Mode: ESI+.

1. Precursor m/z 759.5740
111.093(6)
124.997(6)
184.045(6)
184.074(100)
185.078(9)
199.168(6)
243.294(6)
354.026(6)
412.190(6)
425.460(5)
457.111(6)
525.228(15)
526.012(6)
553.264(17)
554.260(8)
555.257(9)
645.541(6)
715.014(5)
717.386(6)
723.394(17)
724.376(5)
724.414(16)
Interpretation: Tentatively the lipid PC 34:2 (C42H80NO8P, [M+H]+). The selected precursor is its M+1 isotope peak. Retention time: 7.7 min.

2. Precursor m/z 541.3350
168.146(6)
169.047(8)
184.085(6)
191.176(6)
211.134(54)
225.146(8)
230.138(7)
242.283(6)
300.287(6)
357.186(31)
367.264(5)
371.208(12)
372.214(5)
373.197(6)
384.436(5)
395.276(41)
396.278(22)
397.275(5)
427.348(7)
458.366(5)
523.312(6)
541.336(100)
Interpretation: Ion formula probably C27H50NaO9+. Retention time: 7.8 min.
Peaks:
169.047 = C6H10NaO4+
211.134 = C12H19O3+
225.146 = C11H22NaO3+
357.186 = C16H30NaO7+
367.264 = C25H35O2+
371.208 = C19H31O7+
395.276 = C21H40NaO5+
541.336 = precursor
Possible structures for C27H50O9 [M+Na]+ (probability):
CCCCCCCC(COC1OC(C)C(O)C(O)C1O)CC(=O)OC(CCCCCCC)CC(=O)O 15%
CCCCCCCC(CC(=O)OC(CCCCCCC)CC(=O)O)OCC1OC(C)C(O)C(O)C1O 4%
CCCCCCCCC(CC(=O)OC(CCCCCCC)CC(=O)O)OC1OC(C)C(O)C(O)C1O 4%
other 77%

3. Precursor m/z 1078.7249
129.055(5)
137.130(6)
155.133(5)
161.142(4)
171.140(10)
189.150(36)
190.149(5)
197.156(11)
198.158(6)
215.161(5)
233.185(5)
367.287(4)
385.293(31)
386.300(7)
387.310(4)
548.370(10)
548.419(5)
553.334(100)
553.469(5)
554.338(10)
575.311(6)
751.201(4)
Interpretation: Ion formula probably C56H104NO18+. This ion alone may not settle the call. Some main peaks are unassigned, so the spectrum may be mixed. Retention time: 7.8 min.

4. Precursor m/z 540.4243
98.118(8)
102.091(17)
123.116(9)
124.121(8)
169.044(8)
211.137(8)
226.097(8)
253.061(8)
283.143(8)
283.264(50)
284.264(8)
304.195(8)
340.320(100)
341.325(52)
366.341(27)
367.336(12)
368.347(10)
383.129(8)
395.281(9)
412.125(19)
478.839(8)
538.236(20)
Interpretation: Ion formula probably C31H58NO6+. Retention time: 7.9 min.
Peaks:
102.091 = C5H12NO+
123.116 = C9H15+
283.264 = C18H35O2+
340.320 = C21H42NO2+
395.281 = C23H39O5+

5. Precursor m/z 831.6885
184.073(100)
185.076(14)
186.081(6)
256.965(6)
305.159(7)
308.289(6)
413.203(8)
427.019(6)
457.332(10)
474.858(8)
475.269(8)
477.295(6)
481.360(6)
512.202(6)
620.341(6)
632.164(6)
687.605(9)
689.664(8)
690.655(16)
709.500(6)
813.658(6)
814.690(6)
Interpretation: Ion formula probably C47H96N2O7P+. This scan alone may not settle the call. Retention time: 8.0 min.
Peaks:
184.073 = C5H15NO4P+
477.295 = C24H46O7P+
687.605 = C41H84O5P+
689.664 = C41H90N2O3P+
690.655 = C41H89NO4P+

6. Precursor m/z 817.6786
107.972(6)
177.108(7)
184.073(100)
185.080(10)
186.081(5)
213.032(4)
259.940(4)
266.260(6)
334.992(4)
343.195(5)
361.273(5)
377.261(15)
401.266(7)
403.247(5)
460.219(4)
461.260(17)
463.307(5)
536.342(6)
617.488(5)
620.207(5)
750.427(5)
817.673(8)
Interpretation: Tentatively the lipid PC O-38:2 (C46H90NO7P, [M+NH4]+). Retention time: 8.0 min.
Peaks:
184.073 = C5H15NO4P+
185.080 = C9H13O4+
361.273 = C23H37O3+
617.488 = C35H70O6P+
817.673 = precursor

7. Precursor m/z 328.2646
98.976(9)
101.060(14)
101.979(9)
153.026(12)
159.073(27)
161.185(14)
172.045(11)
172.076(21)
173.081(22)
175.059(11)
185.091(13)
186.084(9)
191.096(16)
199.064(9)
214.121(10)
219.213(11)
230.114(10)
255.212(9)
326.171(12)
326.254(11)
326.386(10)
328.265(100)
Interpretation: Composition C22H34NO+; not identified further. This scan alone may not settle the call. Some main peaks are unassigned, so the spectrum may be mixed. Retention time: 8.0 min.

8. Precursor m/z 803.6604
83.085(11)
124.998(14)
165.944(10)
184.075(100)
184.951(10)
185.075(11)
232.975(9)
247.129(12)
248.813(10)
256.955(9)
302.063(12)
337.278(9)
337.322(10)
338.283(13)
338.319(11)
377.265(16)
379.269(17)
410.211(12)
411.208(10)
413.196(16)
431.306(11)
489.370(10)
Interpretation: Ion C45H92N2O7P+, likely [M+H]+ of C45H91N2O7P; structure open. This scan alone may not settle the call. Retention time: 8.1 min.
Peaks:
83.085 = C6H11+
124.998 = C4HN2O3+
337.322 = C21H41N2O+
489.370 = C27H54O5P+

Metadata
Organism listed for the study: Homo sapiens
Acquired on: maXis
Preparation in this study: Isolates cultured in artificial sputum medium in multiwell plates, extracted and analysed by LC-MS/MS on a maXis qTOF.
Sample: material: culture; medium: artificial sputum medium
Dataset: CF Strains ASM Media
